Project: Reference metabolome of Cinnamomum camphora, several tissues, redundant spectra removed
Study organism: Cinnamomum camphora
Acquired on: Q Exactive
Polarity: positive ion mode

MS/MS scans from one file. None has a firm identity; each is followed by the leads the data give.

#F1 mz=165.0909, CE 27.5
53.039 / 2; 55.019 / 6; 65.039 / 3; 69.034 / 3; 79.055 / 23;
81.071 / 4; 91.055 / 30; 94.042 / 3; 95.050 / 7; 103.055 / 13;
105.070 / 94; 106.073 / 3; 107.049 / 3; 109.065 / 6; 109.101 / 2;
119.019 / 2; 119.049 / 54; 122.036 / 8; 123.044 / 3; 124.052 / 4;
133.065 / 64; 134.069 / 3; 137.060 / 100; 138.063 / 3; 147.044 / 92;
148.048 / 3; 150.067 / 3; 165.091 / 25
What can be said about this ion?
Ion C10H13O2+, likely [M+H]+ of C10H12O2; structure open. Confidence 0.73.
Peak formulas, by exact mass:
- 55.019 = C3H3O+
- 79.055 = C6H7+ (C4H6O2 lost)
- 81.071 = C6H9+ (C4H4O2 lost)
- 91.055 = C7H7+ (C3H6O2 lost)
- 95.050 = C6H7O+ (C4H6O lost)
- 103.055 = C8H7+ (C2H6O2 lost)
- 105.070 = C8H9+ (C2H4O2 lost)
- 109.065 = C7H9O+ (C3H4O lost)
- 119.049 = C8H7O+ (C2H6O lost)
- 133.065 = C9H9O+ (CH4O lost)
- 137.060 = C8H9O2+ (C2H4 lost)
- 165.091 = C10H13O2+ (precursor)
Structure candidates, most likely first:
- 0.14 Isoeugenol, CC=Cc1ccc(O)c(OC)c1 as [M+H]+
- 0.04 2-methoxy-5-[(E)-prop-1-enyl]phenol, CC=Cc1ccc(OC)c(O)c1 as [M+H]+
- 0.03 4-(1-hydroxypropyl)-2-methoxyphenol, CCC(O)c1ccc(O)c(OC)c1 as [M+H-H2O]+
- 0.79 not listed

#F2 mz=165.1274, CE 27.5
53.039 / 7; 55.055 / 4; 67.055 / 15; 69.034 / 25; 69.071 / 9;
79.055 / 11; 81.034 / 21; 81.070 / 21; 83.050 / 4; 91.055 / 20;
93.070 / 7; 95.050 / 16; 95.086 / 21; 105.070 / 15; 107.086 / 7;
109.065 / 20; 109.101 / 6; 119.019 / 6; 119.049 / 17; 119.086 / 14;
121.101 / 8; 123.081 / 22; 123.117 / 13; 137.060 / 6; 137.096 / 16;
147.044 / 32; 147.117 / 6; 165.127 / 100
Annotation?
Ion formula C11H17O+; adduct and structure open. Confidence 1.00.
Peak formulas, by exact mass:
- 53.039 = C4H5+
- 55.055 = C4H7+
- 67.055 = C5H7+ (C6H10O lost)
- 69.034 = C4H5O+ (C7H12 lost)
- 69.071 = C5H9+ (C6H8O lost)
- 79.055 = C6H7+ (C5H10O lost)
- 81.034 = C5H5O+ (C6H12 lost)
- 81.070 = C6H9+ (C5H8O lost)
- 83.050 = C5H7O+ (C6H10 lost)
- 91.055 = C7H7+ (C4H10O lost)
- 93.070 = C7H9+ (C4H8O lost)
- 95.050 = C6H7O+ (C5H10 lost)
- 95.086 = C7H11+ (C4H6O lost)
- 105.070 = C8H9+ (C3H8O lost)
- 107.086 = C8H11+ (C3H6O lost)
- 109.065 = C7H9O+ (C4H8 lost)
- 109.101 = C8H13+ (C3H4O lost)
- 119.086 = C9H11+ (C2H6O lost)
- 121.101 = C9H13+ (C2H4O lost)
- 123.081 = C8H11O+ (C3H6 lost)
- 123.117 = C9H15+ (C2H2O lost)
- 137.096 = C9H13O+ (C2H4 lost)
- 147.117 = C11H15+ (H2O lost)
- 165.127 = C11H17O+ (precursor)

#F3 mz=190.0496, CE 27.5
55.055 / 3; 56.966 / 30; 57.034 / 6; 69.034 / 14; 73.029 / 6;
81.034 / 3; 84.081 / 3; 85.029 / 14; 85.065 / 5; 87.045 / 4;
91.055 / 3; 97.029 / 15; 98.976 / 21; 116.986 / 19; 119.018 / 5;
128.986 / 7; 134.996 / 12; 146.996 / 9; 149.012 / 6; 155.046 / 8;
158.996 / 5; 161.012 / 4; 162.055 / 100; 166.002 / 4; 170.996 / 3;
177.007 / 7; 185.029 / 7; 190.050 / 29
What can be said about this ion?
Ion C10H8NO3+, likely [M+H]+ of C10H7NO3; structure open. Confidence 0.86.
Peak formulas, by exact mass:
- 69.034 = C4H5O+
- 85.029 = C4H5O2+
- 97.029 = C5H5O2+ (C5H3NO lost)
- 162.055 = C9H8NO2+ (CO lost)
- 190.050 = C10H8NO3+ (precursor)
Structure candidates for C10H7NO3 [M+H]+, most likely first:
- 0.35 Kynurenic acid, O=C(O)c1cc(=O)c2ccccc2[nH]1
- 0.10 (8-hydroxyquinolin-2-yl) formate, O=COc1ccc2cccc(O)c2n1
- 0.04 (4-oxo-1H-quinolin-2-yl) formate, O=COc1cc(=O)c2ccccc2[nH]1
- 0.51 not listed

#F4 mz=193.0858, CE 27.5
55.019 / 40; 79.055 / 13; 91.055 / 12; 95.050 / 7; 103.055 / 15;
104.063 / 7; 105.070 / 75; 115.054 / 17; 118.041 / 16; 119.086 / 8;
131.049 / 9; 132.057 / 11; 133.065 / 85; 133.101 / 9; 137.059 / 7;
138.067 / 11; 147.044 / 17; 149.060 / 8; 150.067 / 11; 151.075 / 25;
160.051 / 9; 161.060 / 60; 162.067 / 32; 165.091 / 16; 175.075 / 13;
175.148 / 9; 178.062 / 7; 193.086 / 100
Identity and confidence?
Best ion formula, uncertain: C11H13O3+. The call may need more than this one scan. Confidence 0.77.
Peak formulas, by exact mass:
- 55.019 = C3H3O+
- 79.055 = C6H7+
- 91.055 = C7H7+
- 95.050 = C6H7O+ (C5H6O2 lost)
- 103.055 = C8H7+ (C3H6O3 lost)
- 105.070 = C8H9+ (C3H4O3 lost)
- 115.054 = C9H7+ (C2H6O3 lost)
- 118.041 = C8H6O+•
- 119.086 = C9H11+ (C2H2O3 lost)
- 131.049 = C9H7O+ (C2H6O2 lost)
- 132.057 = C9H8O+•
- 133.065 = C9H9O+ (C2H4O2 lost)
- 137.059 = C8H9O2+ (C3H4O lost)
- 138.067 = C8H10O2+•
- 147.044 = C9H7O2+ (C2H6O lost)
- 149.060 = C9H9O2+ (C2H4O lost)
- 150.067 = C9H10O2+•
- 151.075 = C9H11O2+ (C2H2O lost)
- 160.051 = C10H8O2+•
- 161.060 = C10H9O2+ (CH4O lost)
- 162.067 = C10H10O2+•
- 165.091 = C10H13O2+ (CO lost)
- 175.075 = C11H11O2+ (H2O lost)
- 193.086 = C11H13O3+ (precursor)

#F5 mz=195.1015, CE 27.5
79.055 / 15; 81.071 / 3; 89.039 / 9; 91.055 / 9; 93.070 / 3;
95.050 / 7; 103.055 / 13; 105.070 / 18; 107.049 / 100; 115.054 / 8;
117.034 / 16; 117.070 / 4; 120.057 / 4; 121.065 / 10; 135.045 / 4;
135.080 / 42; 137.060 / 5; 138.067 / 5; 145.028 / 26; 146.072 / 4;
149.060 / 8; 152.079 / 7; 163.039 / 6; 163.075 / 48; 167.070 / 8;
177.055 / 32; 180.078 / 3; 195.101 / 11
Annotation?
Ion C11H15O3+, likely [M+H]+ of C11H14O3; structure open. Confidence 0.72.
Peak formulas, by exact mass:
- 79.055 = C6H7+
- 89.039 = C7H5+
- 91.055 = C7H7+
- 95.050 = C6H7O+
- 103.055 = C8H7+ (C3H8O3 lost)
- 105.070 = C8H9+ (C3H6O3 lost)
- 107.049 = C7H7O+ (C4H8O2 lost)
- 115.054 = C9H7+ (C2H8O3 lost)
- 117.034 = C8H5O+ (C3H10O2 lost)
- 121.065 = C8H9O+ (C3H6O2 lost)
- 135.080 = C9H11O+ (C2H4O2 lost)
- 137.060 = C8H9O2+ (C3H6O lost)
- 149.060 = C9H9O2+ (C2H6O lost)
- 163.075 = C10H11O2+ (CH4O lost)
- 167.070 = C9H11O3+ (C2H4 lost)
- 195.101 = C11H15O3+ (precursor)
Structure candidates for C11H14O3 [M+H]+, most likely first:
- 0.31 2,6-Dimethoxy-4-(1-propenyl)phenol, CC=Cc1cc(OC)c(O)c(OC)c1
- 0.04 COc1cc2c(c(OC)c1O)CCC2
- 0.04 2,4-dimethoxy-6-[(E)-prop-1-enyl]phenol, CC=Cc1cc(OC)cc(OC)c1O
- 0.61 not listed

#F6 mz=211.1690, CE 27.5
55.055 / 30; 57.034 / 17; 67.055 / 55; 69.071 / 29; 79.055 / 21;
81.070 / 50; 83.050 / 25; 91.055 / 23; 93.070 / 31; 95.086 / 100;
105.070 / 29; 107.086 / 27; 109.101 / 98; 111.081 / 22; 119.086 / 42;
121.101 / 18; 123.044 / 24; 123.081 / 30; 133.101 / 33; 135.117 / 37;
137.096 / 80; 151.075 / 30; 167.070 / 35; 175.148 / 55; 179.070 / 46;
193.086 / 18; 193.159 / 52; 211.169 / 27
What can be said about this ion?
Ion C13H23O2+, likely [M+H]+ of C13H22O2; structure open. Confidence 0.79.
Peak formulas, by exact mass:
- 55.055 = C4H7+
- 57.034 = C3H5O+
- 67.055 = C5H7+
- 69.071 = C5H9+
- 79.055 = C6H7+
- 81.070 = C6H9+
- 83.050 = C5H7O+
- 91.055 = C7H7+
- 93.070 = C7H9+
- 95.086 = C7H11+
- 105.070 = C8H9+
- 107.086 = C8H11+
- 109.101 = C8H13+
- 111.081 = C7H11O+
- 121.101 = C9H13+ (C4H10O2 lost)
- 123.081 = C8H11O+ (C5H12O lost)
- 133.101 = C10H13+ (C3H10O2 lost)
- 135.117 = C10H15+ (C3H8O2 lost)
- 137.096 = C9H13O+ (C4H10O lost)
- 175.148 = C13H19+ (2 H2O lost)
- 193.159 = C13H21O+ (H2O lost)
- 211.169 = C13H23O2+ (precursor)

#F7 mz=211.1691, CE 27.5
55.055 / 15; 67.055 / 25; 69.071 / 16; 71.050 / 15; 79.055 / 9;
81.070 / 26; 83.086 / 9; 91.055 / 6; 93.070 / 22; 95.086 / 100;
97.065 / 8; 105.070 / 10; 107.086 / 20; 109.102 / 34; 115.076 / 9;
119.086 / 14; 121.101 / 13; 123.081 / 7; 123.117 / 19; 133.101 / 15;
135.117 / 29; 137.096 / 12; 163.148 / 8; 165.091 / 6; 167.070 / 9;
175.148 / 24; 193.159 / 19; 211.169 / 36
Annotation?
Probably FA 13:1;O, C13H24O3, as [M+H-H2O]+. Confidence 0.72.
Peak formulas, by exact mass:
- 55.055 = C4H7+
- 67.055 = C5H7+
- 69.071 = C5H9+
- 71.050 = C4H7O+
- 79.055 = C6H7+
- 81.070 = C6H9+
- 83.086 = C6H11+
- 91.055 = C7H7+
- 93.070 = C7H9+
- 95.086 = C7H11+
- 97.065 = C6H9O+
- 105.070 = C8H9+
- 107.086 = C8H11+
- 109.102 = C8H13+
- 115.076 = C6H11O2+ (C7H12 lost)
- 121.101 = C9H13+ (C4H10O2 lost)
- 123.081 = C8H11O+ (C5H12O lost)
- 123.117 = C9H15+ (C4H8O2 lost)
- 133.101 = C10H13+ (C3H10O2 lost)
- 135.117 = C10H15+ (C3H8O2 lost)
- 137.096 = C9H13O+ (C4H10O lost)
- 163.148 = C12H19+ (CH4O2 lost)
- 175.148 = C13H19+ (2 H2O lost)
- 193.159 = C13H21O+ (H2O lost)
- 211.169 = C13H23O2+ (precursor)

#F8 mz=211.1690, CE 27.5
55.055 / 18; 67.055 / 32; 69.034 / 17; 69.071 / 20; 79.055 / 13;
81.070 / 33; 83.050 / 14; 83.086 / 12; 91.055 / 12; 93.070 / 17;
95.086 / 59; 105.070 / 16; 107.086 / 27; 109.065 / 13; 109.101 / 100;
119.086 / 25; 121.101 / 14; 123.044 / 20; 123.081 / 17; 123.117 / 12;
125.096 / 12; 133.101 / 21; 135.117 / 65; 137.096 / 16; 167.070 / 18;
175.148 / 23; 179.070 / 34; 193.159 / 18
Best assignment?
Ion C13H23O2+, likely [M+H]+ of C13H22O2; structure open. Confidence 0.81.
Peak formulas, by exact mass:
- 55.055 = C4H7+
- 67.055 = C5H7+
- 69.034 = C4H5O+
- 69.071 = C5H9+
- 79.055 = C6H7+
- 81.070 = C6H9+
- 83.050 = C5H7O+
- 83.086 = C6H11+
- 91.055 = C7H7+
- 93.070 = C7H9+
- 95.086 = C7H11+
- 105.070 = C8H9+
- 107.086 = C8H11+
- 109.065 = C7H9O+
- 109.101 = C8H13+
- 121.101 = C9H13+ (C4H10O2 lost)
- 123.081 = C8H11O+ (C5H12O lost)
- 123.117 = C9H15+ (C4H8O2 lost)
- 125.096 = C8H13O+ (C5H10O lost)
- 133.101 = C10H13+ (C3H10O2 lost)
- 135.117 = C10H15+ (C3H8O2 lost)
- 137.096 = C9H13O+ (C4H10O lost)
- 175.148 = C13H19+ (2 H2O lost)
- 193.159 = C13H21O+ (H2O lost)

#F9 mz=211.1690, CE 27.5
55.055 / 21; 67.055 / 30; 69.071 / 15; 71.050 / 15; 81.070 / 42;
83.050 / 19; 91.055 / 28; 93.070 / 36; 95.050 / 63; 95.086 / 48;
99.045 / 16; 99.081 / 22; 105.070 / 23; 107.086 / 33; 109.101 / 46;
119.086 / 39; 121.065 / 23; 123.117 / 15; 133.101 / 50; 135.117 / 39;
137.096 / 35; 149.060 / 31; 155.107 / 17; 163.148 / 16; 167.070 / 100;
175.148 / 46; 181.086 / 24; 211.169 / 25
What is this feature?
Ion C13H23O2+, likely [M+H]+ of C13H22O2; structure open. Confidence 0.87.
Peak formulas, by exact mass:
- 55.055 = C4H7+
- 67.055 = C5H7+
- 69.071 = C5H9+
- 71.050 = C4H7O+
- 81.070 = C6H9+
- 83.050 = C5H7O+
- 91.055 = C7H7+
- 93.070 = C7H9+
- 95.050 = C6H7O+
- 95.086 = C7H11+
- 99.045 = C5H7O2+
- 99.081 = C6H11O+
- 105.070 = C8H9+
- 107.086 = C8H11+
- 109.101 = C8H13+
- 123.117 = C9H15+ (C4H8O2 lost)
- 133.101 = C10H13+ (C3H10O2 lost)
- 135.117 = C10H15+ (C3H8O2 lost)
- 137.096 = C9H13O+ (C4H10O lost)
- 155.107 = C9H15O2+ (C4H8 lost)
- 163.148 = C12H19+ (CH4O2 lost)
- 175.148 = C13H19+ (2 H2O lost)
- 211.169 = C13H23O2+ (precursor)

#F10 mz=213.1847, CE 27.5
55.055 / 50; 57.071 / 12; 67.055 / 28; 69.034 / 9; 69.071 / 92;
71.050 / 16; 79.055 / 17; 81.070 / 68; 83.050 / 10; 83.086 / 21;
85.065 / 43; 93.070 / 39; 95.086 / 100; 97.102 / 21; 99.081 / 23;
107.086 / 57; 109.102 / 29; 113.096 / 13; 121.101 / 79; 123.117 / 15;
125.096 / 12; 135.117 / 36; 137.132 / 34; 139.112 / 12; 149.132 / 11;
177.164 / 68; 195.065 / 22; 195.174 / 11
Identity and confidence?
Ion C13H25O2+, likely [M+H]+ of C13H24O2; structure open. Confidence 0.90.
Peak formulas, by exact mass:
- 55.055 = C4H7+
- 57.071 = C4H9+
- 67.055 = C5H7+
- 69.034 = C4H5O+
- 69.071 = C5H9+
- 71.050 = C4H7O+
- 79.055 = C6H7+
- 81.070 = C6H9+
- 83.050 = C5H7O+
- 83.086 = C6H11+
- 85.065 = C5H9O+
- 93.070 = C7H9+
- 95.086 = C7H11+
- 97.102 = C7H13+
- 99.081 = C6H11O+
- 107.086 = C8H11+
- 109.102 = C8H13+
- 113.096 = C7H13O+
- 123.117 = C9H15+ (C4H10O2 lost)
- 125.096 = C8H13O+ (C5H12O lost)
- 135.117 = C10H15+ (C3H10O2 lost)
- 137.132 = C10H17+ (C3H8O2 lost)
- 139.112 = C9H15O+ (C4H10O lost)
- 149.132 = C11H17+ (C2H8O2 lost)
- 177.164 = C13H21+ (2 H2O lost)
- 195.174 = C13H23O+ (H2O lost)

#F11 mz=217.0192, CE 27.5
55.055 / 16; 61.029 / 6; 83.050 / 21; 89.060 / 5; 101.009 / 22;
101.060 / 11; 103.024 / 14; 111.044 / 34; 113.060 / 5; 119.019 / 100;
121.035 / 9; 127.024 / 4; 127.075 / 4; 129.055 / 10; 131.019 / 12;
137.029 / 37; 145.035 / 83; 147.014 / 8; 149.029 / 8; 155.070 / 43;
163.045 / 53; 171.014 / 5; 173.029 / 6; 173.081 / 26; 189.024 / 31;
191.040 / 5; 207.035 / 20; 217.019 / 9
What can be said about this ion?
Losses from the precursor: CO to 189.024, C3H2O3 to 131.019. Formula: undetermined. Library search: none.

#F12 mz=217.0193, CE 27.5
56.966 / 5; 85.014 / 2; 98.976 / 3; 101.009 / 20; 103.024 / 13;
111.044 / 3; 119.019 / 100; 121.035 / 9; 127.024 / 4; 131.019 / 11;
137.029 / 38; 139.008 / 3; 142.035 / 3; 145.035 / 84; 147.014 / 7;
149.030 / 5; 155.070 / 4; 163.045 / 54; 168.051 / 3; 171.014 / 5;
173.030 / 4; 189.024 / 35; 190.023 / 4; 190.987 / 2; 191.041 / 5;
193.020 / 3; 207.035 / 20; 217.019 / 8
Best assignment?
Losses from the precursor: CO to 189.024, C3H2O3 to 131.019. Formula: undetermined. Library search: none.

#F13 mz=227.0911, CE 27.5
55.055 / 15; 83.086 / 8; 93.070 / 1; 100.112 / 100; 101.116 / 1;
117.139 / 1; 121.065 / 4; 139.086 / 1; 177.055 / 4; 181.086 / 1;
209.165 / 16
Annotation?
Best ion formula, uncertain: C11H15O5+. The call may need more than this one scan. Some main peaks are unassigned, so the spectrum may be mixed.

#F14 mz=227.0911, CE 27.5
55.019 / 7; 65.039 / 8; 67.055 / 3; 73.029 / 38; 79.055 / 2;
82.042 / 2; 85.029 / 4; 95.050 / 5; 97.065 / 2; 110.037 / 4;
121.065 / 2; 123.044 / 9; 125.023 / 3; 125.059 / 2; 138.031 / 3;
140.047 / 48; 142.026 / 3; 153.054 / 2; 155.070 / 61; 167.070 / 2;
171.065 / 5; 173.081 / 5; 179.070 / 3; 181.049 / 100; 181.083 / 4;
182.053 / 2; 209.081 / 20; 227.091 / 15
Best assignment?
[M+H]+ of C11H14O5, probably COc1cc(C(=O)CCO)cc(OC)c1O. Class: Organooxygen compounds. Confidence 0.73.
Peak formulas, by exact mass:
- 55.019 = C3H3O+
- 65.039 = C5H5+
- 73.029 = C3H5O2+
- 85.029 = C4H5O2+
- 95.050 = C6H7O+
- 123.044 = C7H7O2+
- 140.047 = C7H8O3+•
- 155.070 = C8H11O3+ from *c1cc(OC)c(O)c(OC)c1
- 171.065 = C8H11O4+ (C3H4O lost)
- 173.081 = C8H13O4+ (C3H2O lost)
- 181.049 = C9H9O4+ (C2H6O lost)
- 209.081 = C11H13O4+ (H2O lost)
- 227.091 = C11H15O5+ (precursor)
Structure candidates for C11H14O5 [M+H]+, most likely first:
- 0.73 COc1cc(C(=O)CCO)cc(OC)c1O
- 0.27 not listed

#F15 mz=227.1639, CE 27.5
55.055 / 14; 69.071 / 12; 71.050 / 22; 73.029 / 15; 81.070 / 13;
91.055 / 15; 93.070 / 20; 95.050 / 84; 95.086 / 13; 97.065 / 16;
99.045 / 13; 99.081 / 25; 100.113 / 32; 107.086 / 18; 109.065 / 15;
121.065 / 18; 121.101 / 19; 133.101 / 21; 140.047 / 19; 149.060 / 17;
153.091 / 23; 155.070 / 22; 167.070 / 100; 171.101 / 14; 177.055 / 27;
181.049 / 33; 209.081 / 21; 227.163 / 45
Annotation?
Best ion formula, uncertain: C13H23O3+. The call may need more than this one scan. Confidence 0.84.
Peak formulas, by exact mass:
- 55.055 = C4H7+
- 69.071 = C5H9+
- 71.050 = C4H7O+
- 73.029 = C3H5O2+
- 81.070 = C6H9+
- 91.055 = C7H7+
- 93.070 = C7H9+
- 95.050 = C6H7O+
- 95.086 = C7H11+
- 97.065 = C6H9O+
- 99.045 = C5H7O2+
- 99.081 = C6H11O+
- 107.086 = C8H11+
- 109.065 = C7H9O+
- 121.065 = C8H9O+
- 121.101 = C9H13+
- 133.101 = C10H13+ (C3H10O3 lost)
- 153.091 = C9H13O2+ (C4H10O lost)
- 155.070 = C8H11O3+ (C5H12 lost)
- 171.101 = C9H15O3+ (C4H8 lost)
- 227.163 = C13H23O3+ (precursor)
